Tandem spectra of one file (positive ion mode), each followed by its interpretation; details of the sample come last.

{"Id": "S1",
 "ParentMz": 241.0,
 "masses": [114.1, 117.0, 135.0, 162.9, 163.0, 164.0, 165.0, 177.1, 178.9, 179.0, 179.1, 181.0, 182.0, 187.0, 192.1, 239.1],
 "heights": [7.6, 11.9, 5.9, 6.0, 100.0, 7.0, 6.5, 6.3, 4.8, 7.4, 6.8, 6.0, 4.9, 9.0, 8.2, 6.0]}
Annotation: Ion formula probably C8H11Cl2O4+. This scan alone may not settle the call. Eluted at 1.0 min.

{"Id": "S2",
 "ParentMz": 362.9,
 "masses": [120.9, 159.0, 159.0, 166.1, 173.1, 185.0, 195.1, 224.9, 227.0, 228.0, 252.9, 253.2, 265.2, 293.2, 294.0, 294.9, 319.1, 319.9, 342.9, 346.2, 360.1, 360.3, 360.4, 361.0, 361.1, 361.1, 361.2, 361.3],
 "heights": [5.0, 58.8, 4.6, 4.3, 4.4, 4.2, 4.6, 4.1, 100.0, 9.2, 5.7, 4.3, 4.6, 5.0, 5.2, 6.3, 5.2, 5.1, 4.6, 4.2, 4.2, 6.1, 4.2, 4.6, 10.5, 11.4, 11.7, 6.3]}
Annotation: Likely inorganic or metal-containing ion. Eluted at 10.4 min.

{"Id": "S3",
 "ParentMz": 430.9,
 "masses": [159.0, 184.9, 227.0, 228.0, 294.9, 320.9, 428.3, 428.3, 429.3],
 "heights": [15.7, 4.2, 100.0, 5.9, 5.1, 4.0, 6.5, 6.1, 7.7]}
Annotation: Likely inorganic or metal-containing ion. Eluted at 10.4 min.

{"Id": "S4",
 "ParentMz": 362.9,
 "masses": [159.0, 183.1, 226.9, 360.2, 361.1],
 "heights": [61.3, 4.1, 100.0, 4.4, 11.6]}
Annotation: Likely inorganic or metal-containing ion. Eluted at 10.9 min.

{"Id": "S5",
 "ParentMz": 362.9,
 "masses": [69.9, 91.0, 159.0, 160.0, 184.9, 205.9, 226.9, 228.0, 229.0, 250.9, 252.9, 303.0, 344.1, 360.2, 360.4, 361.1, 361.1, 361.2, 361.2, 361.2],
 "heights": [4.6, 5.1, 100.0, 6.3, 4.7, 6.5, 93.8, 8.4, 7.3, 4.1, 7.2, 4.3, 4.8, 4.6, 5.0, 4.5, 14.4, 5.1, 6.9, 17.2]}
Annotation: Likely inorganic or metal-containing ion. Eluted at 11.4 min.

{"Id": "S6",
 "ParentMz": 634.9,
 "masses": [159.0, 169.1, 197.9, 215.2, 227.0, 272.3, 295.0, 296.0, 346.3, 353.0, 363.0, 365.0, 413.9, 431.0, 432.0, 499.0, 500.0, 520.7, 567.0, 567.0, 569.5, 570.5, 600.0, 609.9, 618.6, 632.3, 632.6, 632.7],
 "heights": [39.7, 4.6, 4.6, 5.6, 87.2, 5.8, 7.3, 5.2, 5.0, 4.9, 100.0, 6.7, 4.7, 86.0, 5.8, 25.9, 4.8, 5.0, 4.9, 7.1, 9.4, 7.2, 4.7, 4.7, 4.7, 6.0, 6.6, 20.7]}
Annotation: Likely inorganic or metal-containing ion. This scan alone may not settle the call. Eluted at 11.6 min.

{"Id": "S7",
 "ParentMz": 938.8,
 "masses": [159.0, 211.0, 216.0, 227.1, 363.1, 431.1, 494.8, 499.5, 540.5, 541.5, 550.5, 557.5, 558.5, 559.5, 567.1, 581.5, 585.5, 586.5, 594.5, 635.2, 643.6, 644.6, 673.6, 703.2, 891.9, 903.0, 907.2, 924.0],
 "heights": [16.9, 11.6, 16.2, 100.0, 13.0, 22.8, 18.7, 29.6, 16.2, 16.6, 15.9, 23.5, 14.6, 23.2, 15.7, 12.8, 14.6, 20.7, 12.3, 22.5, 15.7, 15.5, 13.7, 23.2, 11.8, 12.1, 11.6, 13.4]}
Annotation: Ion formula probably C60H108NO6+. Eluted at 11.8 min.

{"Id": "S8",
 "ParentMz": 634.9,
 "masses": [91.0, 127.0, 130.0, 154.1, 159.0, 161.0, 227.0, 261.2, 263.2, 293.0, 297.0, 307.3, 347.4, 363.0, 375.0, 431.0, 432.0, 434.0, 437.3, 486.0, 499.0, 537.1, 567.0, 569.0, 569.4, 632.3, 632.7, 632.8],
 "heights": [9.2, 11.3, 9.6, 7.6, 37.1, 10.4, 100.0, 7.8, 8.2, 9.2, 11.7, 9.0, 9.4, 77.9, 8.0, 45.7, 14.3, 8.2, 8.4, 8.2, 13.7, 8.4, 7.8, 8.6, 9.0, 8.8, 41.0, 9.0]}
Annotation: Likely inorganic or metal-containing ion. This scan alone may not settle the call. Eluted at 12.1 min.

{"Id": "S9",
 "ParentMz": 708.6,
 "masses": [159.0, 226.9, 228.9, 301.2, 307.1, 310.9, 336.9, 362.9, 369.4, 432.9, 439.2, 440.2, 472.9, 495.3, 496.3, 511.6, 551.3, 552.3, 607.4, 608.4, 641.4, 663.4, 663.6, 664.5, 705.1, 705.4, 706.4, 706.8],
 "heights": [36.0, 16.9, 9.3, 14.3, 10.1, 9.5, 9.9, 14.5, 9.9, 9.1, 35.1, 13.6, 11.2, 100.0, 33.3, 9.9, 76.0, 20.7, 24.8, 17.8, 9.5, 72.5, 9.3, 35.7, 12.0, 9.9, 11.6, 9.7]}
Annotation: Ion formula probably C38H79NO8P+. Another ion of the same compound would help confirm this. Eluted at 12.1 min.

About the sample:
Organism or sample type: Cyanobacteria
Acquired on: maXis
Preparation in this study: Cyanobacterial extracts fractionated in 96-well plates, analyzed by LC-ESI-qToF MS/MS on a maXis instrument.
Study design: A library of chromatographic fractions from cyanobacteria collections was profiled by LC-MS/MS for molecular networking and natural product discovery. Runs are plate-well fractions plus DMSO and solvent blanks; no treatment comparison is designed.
Method: LC-ESI-qToF MS/MS, maXis
Title: Cyanobacteria
Accession: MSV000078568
